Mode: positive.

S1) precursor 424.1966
269.1176 430
283.1331 376 C18H19O3+ (loss of C3H11NO5)
301.1437 339 C18H21O4+ (loss of C3H9NO4)
329.1384 649 C19H21O5+ (loss of C2H9NO3)
343.1904 320
347.1493 346 C19H23O6+ (loss of C2H7NO2)
357.1333 470 C20H21O6+ (loss of CH9NO2)
361.1646 472 C20H25O6+ (loss of CH5NO2)
371.1876 380
375.1434 620 C20H23O7+ (loss of CH7NO)
389.1588 786 C21H25O7+ (loss of H2O + NH3)
389.1983 484
392.2166 999
407.1662 731
Assignment: Likely formula C21H26O8 ([M+NH4]+, ion C21H30NO8+). (p = 0.95). It comes off at 422 s.

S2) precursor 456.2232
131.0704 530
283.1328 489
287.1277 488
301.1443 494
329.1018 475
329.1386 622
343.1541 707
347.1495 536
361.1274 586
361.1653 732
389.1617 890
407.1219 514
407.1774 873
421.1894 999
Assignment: Likely formula C22H30O9 ([M+NH4]+, ion C22H34NO9+). It comes off at 422 s.

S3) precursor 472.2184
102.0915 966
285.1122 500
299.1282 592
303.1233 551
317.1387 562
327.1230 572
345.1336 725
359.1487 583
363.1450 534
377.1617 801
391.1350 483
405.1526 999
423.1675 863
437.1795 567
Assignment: The ion is C22H34NO10+. It comes off at 424 s.

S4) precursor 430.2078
215.1071 466 C14H15O2+
243.1020 488
257.1180 438
275.1277 587
289.1070 474
303.1230 764 C17H19O5+ (loss of C3H13NO4)
317.1389 608 C18H21O5+ (loss of C2H11NO4)
321.1337 549 C17H21O6+ (loss of C3H11NO3)
335.1492 866 C18H23O6+ (loss of C2H9NO3)
349.1285 535 C18H21O7+ (loss of C2H11NO2)
353.1606 437 C18H25O7+ (loss of C2H7NO2)
363.1437 945 C19H23O7+ (loss of CH9NO2)
381.1562 999
395.1700 591 C20H27O8+ (loss of H2O + NH3)
Assignment: Likely formula C20H28O9 ([M+NH4]+, ion C20H32NO9+). (p = 0.98). It comes off at 424 s.

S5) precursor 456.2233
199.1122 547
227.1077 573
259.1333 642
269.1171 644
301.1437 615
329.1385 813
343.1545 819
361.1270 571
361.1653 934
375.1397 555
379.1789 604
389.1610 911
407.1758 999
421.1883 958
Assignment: Likely formula C22H30O9 ([M+NH4]+, ion C22H34NO9+). It comes off at 428 s.

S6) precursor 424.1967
87.0442 390 C4H7O2+
269.1175 533
301.1436 432 C18H21O4+ (loss of C3H9NO4)
315.1219 385
329.1382 716 C19H21O5+ (loss of C2H9NO3)
329.1747 399 C20H25O4+ (loss of CH5NO4)
347.1492 425 C19H23O6+ (loss of C2H7NO2)
357.1326 511 C20H21O6+ (loss of CH9NO2)
361.1641 524 C20H25O6+ (loss of CH5NO2)
371.1860 459
375.1442 768 C20H23O7+ (loss of CH7NO)
389.1578 751
389.1974 638
407.1661 999
Assignment: Likely formula C21H26O8 ([M+NH4]+, ion C21H30NO8+). (p = 0.95). It comes off at 429 s.

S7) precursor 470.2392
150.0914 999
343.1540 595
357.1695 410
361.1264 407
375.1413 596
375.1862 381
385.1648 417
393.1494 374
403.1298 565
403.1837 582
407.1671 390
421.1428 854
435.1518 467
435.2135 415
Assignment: The ion is C23H36NO9+. Some main peaks are unassigned, so the spectrum may be mixed. It comes off at 432 s.

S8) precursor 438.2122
283.1332 392
297.1491 379 C19H21O3+ (loss of C3H11NO5)
311.1282 291 C19H19O4+ (loss of C3H13NO4)
315.1597 305 C19H23O4+ (loss of C3H9NO4)
325.1436 423 C20H21O4+ (loss of C2H11NO4)
343.1539 521 C20H23O5+ (loss of C2H9NO3)
357.1693 442 C21H25O5+ (loss of CH7NO3)
361.1649 358 C20H25O6+ (loss of C2H7NO2)
371.1491 518 C21H23O6+ (loss of CH9NO2)
375.1806 513 C21H27O6+ (loss of CH5NO2)
389.1598 695 C21H25O7+ (loss of CH7NO)
403.1723 999
403.2143 329
421.1859 776 C22H29O8+ (loss of NH3)
Assignment: Likely formula C22H28O8 ([M+NH4]+, ion C22H32NO8+). (p = 0.96). It comes off at 433 s.

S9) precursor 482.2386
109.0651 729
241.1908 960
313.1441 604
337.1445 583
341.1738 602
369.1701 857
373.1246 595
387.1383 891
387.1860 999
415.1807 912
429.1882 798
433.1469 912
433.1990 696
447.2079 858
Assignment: Likely formula C24H32O9 ([M+NH4]+, ion C24H36NO9+). It comes off at 443 s.

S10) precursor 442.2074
143.1070 711 C8H15O2+
245.1172 473 C15H17O3+ (loss of C6H15NO6)
287.1279 551
301.1437 464 C18H21O4+ (loss of C3H11NO5)
315.1224 771 C18H19O5+ (loss of C3H13NO4)
333.1335 590 C18H21O6+ (loss of C3H11NO3)
347.1489 809 C19H23O6+ (loss of C2H9NO3)
361.1277 480 C19H21O7+ (loss of C2H11NO2)
365.1605 478 C19H25O7+ (loss of C2H7NO2)
375.1422 651
375.1843 422
379.1770 434
393.1526 999
407.1653 602
Assignment: Likely formula C21H28O9 ([M+NH4]+, ion C21H32NO9+). (p = 0.95). It comes off at 446 s.

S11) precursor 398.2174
243.1020 516
285.1486 533 C18H21O3+ (loss of C2H11NO4)
303.1226 720 C17H19O5+ (loss of C3H13NO2)
303.1591 733 C18H23O4+ (loss of C2H9NO3)
321.1333 743 C17H21O6+ (loss of C3H11NO)
331.1175 563
331.1544 692 C19H23O5+ (loss of CH9NO2)
345.1695 515 C20H25O5+ (loss of 2 H2O + NH3)
349.1282 999
349.1653 783 C19H25O6+ (loss of CH7NO)
363.1427 517
363.1806 941 C20H27O6+ (loss of H2O + NH3)
381.1537 659
381.1922 584 C20H29O7+ (loss of NH3)
Assignment: Likely formula C20H28O7 ([M+NH4]+, ion C20H32NO7+). (p = 0.99). It comes off at 449 s.

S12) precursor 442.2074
227.1079 499 C15H15O2+
259.1334 482 C16H19O3+ (loss of C5H13NO6)
273.1124 592
287.1282 585
315.1228 746 C18H19O5+ (loss of C3H13NO4)
329.1387 481 C19H21O5+ (loss of C2H11NO4)
333.1334 742 C18H21O6+ (loss of C3H11NO3)
347.1489 805 C19H23O6+ (loss of C2H9NO3)
361.1279 545 C19H21O7+ (loss of C2H11NO2)
365.1600 662 C19H25O7+ (loss of C2H7NO2)
375.1417 789
393.1527 999
407.1654 626
425.1804 452 C21H29O9+ (loss of NH3)
Assignment: Likely formula C21H28O9 ([M+NH4]+, ion C21H32NO9+). (p = 0.98). It comes off at 452 s.

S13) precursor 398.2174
275.1281 536
285.1487 613 C18H21O3+ (loss of C2H11NO4)
303.1225 579 C17H19O5+ (loss of C3H13NO2)
303.1591 731 C18H23O4+ (loss of C2H9NO3)
321.1335 583 C17H21O6+ (loss of C3H11NO)
321.1700 564 C18H25O5+ (loss of C2H7NO2)
331.1174 542
331.1545 632 C19H23O5+ (loss of CH9NO2)
349.1280 999
349.1656 778 C19H25O6+ (loss of CH7NO)
363.1431 560
363.1805 919 C20H27O6+ (loss of H2O + NH3)
381.1528 595
381.1916 684 C20H29O7+ (loss of NH3)
Assignment: Likely formula C20H28O7 ([M+NH4]+, ion C20H32NO7+). (p = 0.98). It comes off at 457 s.

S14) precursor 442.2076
227.1071 470 C15H15O2+
269.1177 426
287.1280 483
315.1230 589 C18H19O5+ (loss of C3H13NO4)
319.1549 428 C18H23O5+ (loss of C3H9NO4)
329.1382 502 C19H21O5+ (loss of C2H11NO4)
333.1335 584 C18H21O6+ (loss of C3H11NO3)
347.1489 653 C19H23O6+ (loss of C2H9NO3)
361.1281 437 C19H21O7+ (loss of C2H11NO2)
365.1600 711 C19H25O7+ (loss of C2H7NO2)
375.1422 648
393.1536 999
407.1629 555
425.1831 438
Assignment: Likely formula C21H28O9 ([M+NH4]+, ion C21H32NO9+). (p = 0.97). It comes off at 458 s.

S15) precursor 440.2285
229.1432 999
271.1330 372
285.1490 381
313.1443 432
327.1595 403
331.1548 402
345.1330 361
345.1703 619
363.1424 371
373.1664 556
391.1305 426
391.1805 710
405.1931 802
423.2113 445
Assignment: Likely formula C22H30O8 ([M+NH4]+, ion C22H34NO8+). It comes off at 459 s.

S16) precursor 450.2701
83.0857 50 C6H11+
93.0700 39
97.1013 252 C7H13+
107.0855 93 C8H11+
125.0962 365 C8H13O+
135.0805 45 C9H11O+
153.0915 44 C9H13O2+
171.1018 157 C9H15O3+
189.1122 359 C9H17O4+
227.1279 999 C12H19O4+
245.1386 406 C12H21O5+
397.2233 218 C21H33O7+ (loss of 2 H2O + NH3)
401.1592 41
415.2332 661 C21H35O8+ (loss of H2O + NH3)
Assignment: Tentative composition C21H40NO9+. It comes off at 470 s.

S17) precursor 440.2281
285.1490 480
313.1437 592 C19H21O4+ (loss of C3H13NO4)
327.1593 585 C20H23O4+ (loss of C2H11NO4)
331.1174 409
331.1501 440
345.1324 450
345.1700 784 C20H25O5+ (loss of C2H9NO3)
363.1812 433 C20H27O6+ (loss of C2H7NO2)
373.1647 739 C21H25O6+ (loss of CH9NO2)
377.1998 431
391.1282 441
391.1796 999
405.1920 776 C22H29O7+ (loss of H2O + NH3)
423.2087 601
Assignment: Likely formula C22H30O8 ([M+NH4]+, ion C22H34NO8+). (p = 0.97). It comes off at 471 s.

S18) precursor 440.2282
271.1329 395
285.1121 430
285.1490 411
313.1437 434 C19H21O4+ (loss of C3H13NO4)
327.1595 477 C20H23O4+ (loss of C2H11NO4)
331.1542 453 C19H23O5+ (loss of C3H11NO3)
345.1697 689 C20H25O5+ (loss of C2H9NO3)
359.1490 347 C20H23O6+ (loss of C2H11NO2)
373.1648 683 C21H25O6+ (loss of CH9NO2)
377.1966 353 C21H29O6+ (loss of CH5NO2)
391.1365 419
391.1789 999
405.1912 646 C22H29O7+ (loss of H2O + NH3)
423.2073 424
Assignment: Likely formula C22H30O8 ([M+NH4]+, ion C22H34NO8+). (p = 0.98). It comes off at 485 s.

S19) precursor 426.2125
81.0701 178 C6H9+
89.0598 999 C4H9O2+
121.1012 325 C9H13+
133.0860 652 C6H13O3+
139.1118 994 C9H15O+
171.0805 394 C12H11O+
171.1381 209 C10H19O2+
183.1381 996 C11H19O2+
201.1481 191 C11H21O3+
215.1073 186 C14H15O2+
239.1487 166 C10H23O6+ (loss of C11H9NO2)
377.1591 201 C20H25O7+ (loss of CH7NO)
377.2534 376
409.2758 214
Assignment: Likely formula C21H28O8 ([M+NH4]+, ion C21H32NO8+). A better scan would help confirm this. (p = 0.85). It comes off at 486 s.

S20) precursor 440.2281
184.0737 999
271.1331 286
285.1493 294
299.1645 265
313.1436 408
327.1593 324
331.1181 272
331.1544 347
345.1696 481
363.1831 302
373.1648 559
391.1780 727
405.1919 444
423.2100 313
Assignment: Losses from the precursor: H2O + NH3 to 405.1919. No confident formula. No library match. It comes off at 499 s.

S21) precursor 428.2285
129.0546 109 C6H9O3+
149.0235 294 C8H5O3+
193.0497 999 C10H9O4+
259.1331 100
301.1438 130 C18H21O4+ (loss of C3H13NO4)
315.1595 86 C19H23O4+ (loss of C2H11NO4)
319.1544 103 C18H23O5+ (loss of C3H11NO3)
329.1385 88 C19H21O5+ (loss of C2H13NO3)
333.1703 142 C19H25O5+ (loss of C2H9NO3)
347.1493 103 C19H23O6+ (loss of C2H11NO2)
351.1439 95 C18H23O7+ (loss of C3H11NO)
361.1648 143 C20H25O6+ (loss of CH9NO2)
379.1754 258 C20H27O7+ (loss of CH7NO)
393.1931 114
Assignment: Tentative composition C21H34NO8+. (p = 0.54). It comes off at 515 s.

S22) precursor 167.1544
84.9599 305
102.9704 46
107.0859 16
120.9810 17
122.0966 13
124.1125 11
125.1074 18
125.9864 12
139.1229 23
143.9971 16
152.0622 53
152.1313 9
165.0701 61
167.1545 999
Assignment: Tentative composition C10H19N2+. The call may need more than this one scan. It comes off at 527 s.

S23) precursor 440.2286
89.0598 800 C4H9O2+
107.0854 186 C8H11+
133.0861 559 C6H13O3+
135.1170 370 C10H15+
153.1276 359 C10H17O+
197.1536 999 C12H21O2+
239.1487 530 C10H23O6+
285.1491 210
313.1436 254 C19H21O4+ (loss of C3H13NO4)
345.1701 225 C20H25O5+ (loss of C2H9NO3)
363.1805 221 C20H27O6+ (loss of C2H7NO2)
373.1646 269 C21H25O6+ (loss of CH9NO2)
391.1755 399 C21H27O7+ (loss of CH7NO)
423.2006 187 C22H31O8+ (loss of NH3)
Assignment: Likely formula C22H30O8 ([M+NH4]+, ion C22H34NO8+). (p = 0.76). It comes off at 533 s.

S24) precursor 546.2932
81.0702 178 C6H9+
95.0856 229 C7H11+
97.1012 123 C7H13+
107.0855 117 C8H11+
109.0648 96 C7H9O+
109.1013 174 C8H13+
119.0858 110 C9H11+
133.1013 115 C10H13+
135.0805 120 C9H11O+
137.0962 101 C9H13O+
211.2054 253 C14H27O+
285.2428 999 C17H33O3+
303.2528 115 C17H35O4+
427.2297 110
Assignment: A weak lead: SQMG 14:0, C23H44O11S, [M+NH4]+. (p = 0.51). It comes off at 594 s.

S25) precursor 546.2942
81.0701 88 C6H9+
83.0857 41 C6H11+
85.1014 73 C6H13+
95.0856 159 C7H11+
97.1013 58 C7H13+
109.1013 103 C8H13+
111.1169 46 C8H15+
123.1169 63 C9H15+
137.1326 39
191.0011 24
211.2058 250 C14H27O+
229.2166 56 C14H29O2+
285.2427 999 C17H33O3+
303.2533 141 C17H35O4+
Assignment: A weak lead: SQMG 14:0, C23H44O11S, [M+NH4]+. (p = 0.67). It comes off at 601 s.

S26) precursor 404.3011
81.0702 260 C6H9+
83.0858 243 C6H11+
89.0600 221
93.0702 241 C7H9+
95.0856 454 C7H11+
107.0856 864 C8H11+
109.1013 594 C8H13+
121.1013 999 C9H13+
123.1169 316 C9H15+
135.1169 507 C10H15+
149.1327 369 C11H17+
151.0967 389 C6H15O4+
163.1484 844 C12H19+
219.2110 577 C16H27+ (loss of C5H15NO6)
Assignment: Tentative composition C21H42NO6+. The call may need more than this one scan. (p = 0.55). It comes off at 608 s.

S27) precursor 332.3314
91.0543 426 C7H7+
240.2688 265 C16H34N+ (loss of C7H8)
270.2431 6
332.3314 999 C23H42N+ precursor
Assignment: Tentatively Benzyl-dimethyl-tetradecylammonium, CCCCCCCCCCCCCC[N+](C)(C)Cc1ccccc1 or a related isomer (C23H42N, [M]+). (p = 0.66). It comes off at 608 s.
Ranked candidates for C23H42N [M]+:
- Benzyl-dimethyl-tetradecylammonium, CCCCCCCCCCCCCC[N+](C)(C)Cc1ccccc1 (32%)
- other (68%)

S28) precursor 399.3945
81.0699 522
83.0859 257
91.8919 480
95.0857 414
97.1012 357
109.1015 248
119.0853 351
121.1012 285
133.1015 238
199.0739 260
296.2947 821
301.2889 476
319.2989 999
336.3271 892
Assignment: Small ions: 133.1015 C10H13+, 121.1012 C9H13+, 119.0853 C9H11+, 109.1015 C8H13+, 97.1012 C7H13+, 95.0857 C7H11+, 83.0859 C6H11+, 81.0699 C6H9+. No confident formula. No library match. It comes off at 643 s.

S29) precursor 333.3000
85.1013 51 C6H13+
89.0599 999
102.9894 18
107.0704 46 C4H11O3+
133.0861 130
135.1175 19
151.0967 615 C6H15O4+ (loss of C13H26)
173.8593 15
259.2720 16
273.2198 20
Assignment: Tentatively 2-[2-(2-tridecoxyethoxy)ethoxy]ethanol, CCCCCCCCCCCCCOCCOCCOCCO or a related isomer (C19H40O4, [M+H]+). (p = 0.61). It comes off at 655 s.
Ranked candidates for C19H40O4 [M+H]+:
- 2-[2-(2-tridecoxyethoxy)ethoxy]ethanol, CCCCCCCCCCCCCOCCOCCOCCO (61%)
- 2-[2-[2-(11-methyldodecoxy)ethoxy]ethoxy]ethanol, CC(C)CCCCCCCCCCOCCOCCOCCO (4%)
- other (35%)

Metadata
Source given for the study: Ocean Environmental Samples
Acquired on: Q Exactive
Study design: Ocean environmental samples from a CCE P2107 cruise were analysed by LC-MS on a Q Exactive, with domoic acid and related toxin standards.
Setting: ocean, CCE P2107 cruise
Method: Q Exactive
Title: 220420 CCEP2107JA EnvMetabOrbi
Tags: Ocean
Repository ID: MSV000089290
